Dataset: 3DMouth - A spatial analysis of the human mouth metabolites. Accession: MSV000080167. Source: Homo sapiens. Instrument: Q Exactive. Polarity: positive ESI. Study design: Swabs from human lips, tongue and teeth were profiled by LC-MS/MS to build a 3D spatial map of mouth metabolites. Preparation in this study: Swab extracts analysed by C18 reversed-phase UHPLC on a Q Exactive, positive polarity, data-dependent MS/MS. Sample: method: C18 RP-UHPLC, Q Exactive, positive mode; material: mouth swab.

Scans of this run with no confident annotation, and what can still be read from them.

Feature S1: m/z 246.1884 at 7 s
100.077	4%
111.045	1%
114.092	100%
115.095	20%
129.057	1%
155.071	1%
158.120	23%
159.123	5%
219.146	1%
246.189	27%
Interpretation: Candidate ion formulas, none certain: C16H24NO+ (47% of fragment height).

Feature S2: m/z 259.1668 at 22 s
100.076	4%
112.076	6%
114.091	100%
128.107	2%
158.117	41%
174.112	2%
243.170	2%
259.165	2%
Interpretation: Ion C12H23N2O4+, likely [M+H]+ of C12H22N2O4; structure open.
Peaks: 112.076 C6H10NO+; 114.091 C6H12NO+; 158.117 C8H16NO2+; 259.165 C12H23N2O4+ precursor

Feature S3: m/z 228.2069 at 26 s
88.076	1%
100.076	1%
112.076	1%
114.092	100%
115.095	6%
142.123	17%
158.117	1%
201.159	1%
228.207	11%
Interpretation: Best ion formula, uncertain: C12H26N3O+.
Peaks: 114.092 C6H12NO+; 142.123 C8H16NO+ loss of C4H10N2; 228.207 C12H26N3O+ precursor

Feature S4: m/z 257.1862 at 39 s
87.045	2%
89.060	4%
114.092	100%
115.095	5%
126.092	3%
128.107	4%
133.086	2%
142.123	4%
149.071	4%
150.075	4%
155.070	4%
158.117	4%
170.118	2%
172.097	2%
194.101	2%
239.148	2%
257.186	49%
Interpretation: Ion C13H25N2O3+, likely [M+H]+ of C13H24N2O3; structure open.
Peaks: 114.092 C6H12NO+; 128.107 C7H14NO+; 257.186 C13H25N2O3+ precursor

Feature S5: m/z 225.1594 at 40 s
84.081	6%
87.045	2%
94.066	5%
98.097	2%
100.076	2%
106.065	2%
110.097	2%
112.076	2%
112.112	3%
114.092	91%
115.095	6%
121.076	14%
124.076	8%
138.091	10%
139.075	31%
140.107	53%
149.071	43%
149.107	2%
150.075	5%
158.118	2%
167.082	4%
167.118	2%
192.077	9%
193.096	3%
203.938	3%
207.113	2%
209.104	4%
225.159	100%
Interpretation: Ion C12H21N2O2+, likely [M+H]+ of C12H20N2O2; structure open.
Peaks: 84.081 C5H10N+; 94.066 C6H8N+; 114.092 C6H12NO+; 121.076 C7H9N2+; 124.076 C7H10NO+; 138.091 C8H12NO+ loss of C4H9NO; 139.075 C8H11O2+ loss of C4H10N2; 140.107 C8H14NO+ loss of C4H7NO; 225.159 C12H21N2O2+ precursor

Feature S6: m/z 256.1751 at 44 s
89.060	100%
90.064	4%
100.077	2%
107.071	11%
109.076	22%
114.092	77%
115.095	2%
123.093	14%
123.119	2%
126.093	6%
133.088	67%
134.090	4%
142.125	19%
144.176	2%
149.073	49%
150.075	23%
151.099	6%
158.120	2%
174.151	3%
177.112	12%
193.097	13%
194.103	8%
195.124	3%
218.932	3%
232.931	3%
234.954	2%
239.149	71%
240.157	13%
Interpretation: Best ion formula, uncertain: C10H26NO6+.
Peaks: 89.060 C4H9O2+; 107.071 C4H11O3+; 133.088 C6H13O3+; 151.099 C6H15O4+; 177.112 C8H17O4+ loss of C2H9NO2; 194.103 C7H16NO5+ loss of C3H10O; 239.149 C10H23O6+ loss of NH3

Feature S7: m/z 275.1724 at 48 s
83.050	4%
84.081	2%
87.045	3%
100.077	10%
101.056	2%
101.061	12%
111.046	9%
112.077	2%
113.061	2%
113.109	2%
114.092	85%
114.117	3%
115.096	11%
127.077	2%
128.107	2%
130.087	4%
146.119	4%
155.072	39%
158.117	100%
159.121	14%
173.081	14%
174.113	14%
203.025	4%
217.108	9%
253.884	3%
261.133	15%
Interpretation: Candidate ion formulas, none certain: C11H23N4O4+ (79% of fragment height).

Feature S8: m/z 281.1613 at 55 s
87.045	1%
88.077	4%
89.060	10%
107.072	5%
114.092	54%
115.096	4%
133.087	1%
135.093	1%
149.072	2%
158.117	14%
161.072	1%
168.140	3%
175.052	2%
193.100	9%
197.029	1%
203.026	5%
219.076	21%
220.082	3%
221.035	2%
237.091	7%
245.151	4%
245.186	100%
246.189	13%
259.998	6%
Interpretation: Best ion formula, uncertain: C12H25O7+. This ion alone may not settle the call. Some main peaks are unassigned, so the spectrum may be mixed.
